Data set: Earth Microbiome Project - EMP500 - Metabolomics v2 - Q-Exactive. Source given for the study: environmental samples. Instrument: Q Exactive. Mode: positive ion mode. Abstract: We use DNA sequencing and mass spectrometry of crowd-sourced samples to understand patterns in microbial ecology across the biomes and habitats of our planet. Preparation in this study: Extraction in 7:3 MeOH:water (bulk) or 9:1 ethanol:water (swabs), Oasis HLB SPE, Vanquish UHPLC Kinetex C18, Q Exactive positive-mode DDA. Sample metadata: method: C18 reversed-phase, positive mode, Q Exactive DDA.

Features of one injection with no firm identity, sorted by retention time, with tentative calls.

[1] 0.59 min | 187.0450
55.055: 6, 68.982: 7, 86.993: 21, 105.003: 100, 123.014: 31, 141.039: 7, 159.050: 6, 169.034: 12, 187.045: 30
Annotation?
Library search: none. Formula: undetermined. Neutral losses: H2O to 169.034.

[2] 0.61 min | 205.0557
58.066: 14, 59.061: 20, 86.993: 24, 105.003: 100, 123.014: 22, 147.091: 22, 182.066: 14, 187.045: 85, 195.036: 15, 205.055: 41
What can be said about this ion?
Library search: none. Formula: undetermined. Neutral losses: H2O to 187.045.

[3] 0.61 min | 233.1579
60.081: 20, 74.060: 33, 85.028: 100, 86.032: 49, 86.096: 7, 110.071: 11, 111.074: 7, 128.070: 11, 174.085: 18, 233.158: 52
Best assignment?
Ion formula C11H22NO4+; adduct and structure open. Likely class: Fatty Acyls. What was isolated is the M+1 isotope of that ion.

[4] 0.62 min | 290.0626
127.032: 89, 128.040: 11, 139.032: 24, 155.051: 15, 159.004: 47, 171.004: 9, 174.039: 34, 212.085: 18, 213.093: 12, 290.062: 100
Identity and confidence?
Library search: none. Formula: undetermined.

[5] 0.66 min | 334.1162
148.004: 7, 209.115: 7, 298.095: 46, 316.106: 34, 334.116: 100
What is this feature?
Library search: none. Candidate ion formulas, none certain: C12H21N3O6P+ (score 0.14, explains 89%); C13H21ClN3O5+ (score 0.11, explains 89%). Neutral losses: H2O to 316.106, 2 H2O to 298.095.

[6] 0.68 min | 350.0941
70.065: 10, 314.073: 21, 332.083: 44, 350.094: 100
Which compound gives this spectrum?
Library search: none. Candidate ion formulas, none certain: C21H17ClNO2+ (score 0.30, explains 86%). Neutral losses: H2O to 332.083, 2 H2O to 314.073. Fragments with one fitting formula: 70.065 C4H8N+.

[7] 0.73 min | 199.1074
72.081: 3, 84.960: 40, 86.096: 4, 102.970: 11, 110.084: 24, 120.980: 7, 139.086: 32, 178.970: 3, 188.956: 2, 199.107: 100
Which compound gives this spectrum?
Best ion formula, uncertain: C9H15N2O3+.

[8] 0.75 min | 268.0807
136.062: 100 = C5H6N5+, 268.080: 19 = precursor
Annotation?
Ion C11H11N5NaO2+, likely [M+Na]+ of C11H11N5O2; structure open. Another ion of the same compound would help confirm this.

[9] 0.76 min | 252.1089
99.044: 4 = C5H7O2+, 117.054: 11 = C5H9O3+, 136.062: 100 = C5H6N5+, 178.086: 15
What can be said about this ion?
Tentatively Deoxyadenosine, Nc1ncnc2c1ncn2C1CC(O)C(CO)O1 (C10H13N5O3, [M+H]+).
Chance of each structure for C10H13N5O3 [M+H]+: Deoxyadenosine, Nc1ncnc2c1ncn2C1CC(O)C(CO)O1 55%; 5'-deoxyadenosine, CC1OC(n2cnc3c(N)ncnc32)C(O)C1O 5%; something else 40%

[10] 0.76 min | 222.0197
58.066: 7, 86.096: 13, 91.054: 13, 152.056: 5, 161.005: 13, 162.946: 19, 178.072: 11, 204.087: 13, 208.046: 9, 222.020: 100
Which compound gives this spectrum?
Best ion formula, uncertain: C5H13KNO4S+. Another ion of the same compound would help confirm this.

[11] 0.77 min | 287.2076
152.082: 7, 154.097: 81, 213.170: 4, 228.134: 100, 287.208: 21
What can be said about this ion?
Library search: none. Candidate ion formulas, none certain: C13H27N4O3+ (score 0.76, explains 79%). Top candidate: [M+H]+ of C13H26N4O3. If C13H27N4O3+: peaks explained: 228.134 C10H18N3O3+, 213.170 C10H21N4O+, 154.097 C7H12N3O+, 152.082 C7H10N3O+. Neutral losses: C3H9N to 228.134.

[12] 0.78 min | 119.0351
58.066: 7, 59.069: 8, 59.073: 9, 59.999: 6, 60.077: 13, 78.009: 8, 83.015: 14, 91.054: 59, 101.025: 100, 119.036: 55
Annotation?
Best ion formula, uncertain: C5H3N4+. Another ion of the same compound would help confirm this.

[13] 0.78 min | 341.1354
67.089: 3, 88.963: 3, 102.970: 3, 135.066: 25 = C6H7N4+, 219.098: 5 = C9H11N6O+, 241.283: 3, 257.103: 57 = C13H13N4O2+, 341.135: 100 = precursor
What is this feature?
Ion C16H17N6O3+, likely [M+H]+ of C16H16N6O3; structure open.
Chance of each structure for C16H16N6O3 [M+H]+: clathridimine, CN1C(=N)NC(=Nc2nc(Cc3ccc4c(c3)OCO4)cn2C)C1=O 25%; Cc1noc(CNc2ncc(Cc3ccc4c(c3)OCO4)c(N)n2)n1 (in silico) 5%; something else 70%

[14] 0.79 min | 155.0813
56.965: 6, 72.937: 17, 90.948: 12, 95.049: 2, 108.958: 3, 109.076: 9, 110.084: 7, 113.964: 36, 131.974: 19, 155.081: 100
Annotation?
Reads as inorganic or metal-containing ion.

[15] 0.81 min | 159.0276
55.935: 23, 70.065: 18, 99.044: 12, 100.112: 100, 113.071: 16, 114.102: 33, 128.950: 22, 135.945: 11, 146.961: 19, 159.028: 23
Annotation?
Best ion formula, uncertain: C5H4N4NaO+. Another ion of the same compound would help confirm this. Some main peaks are unassigned, so the spectrum may be mixed.
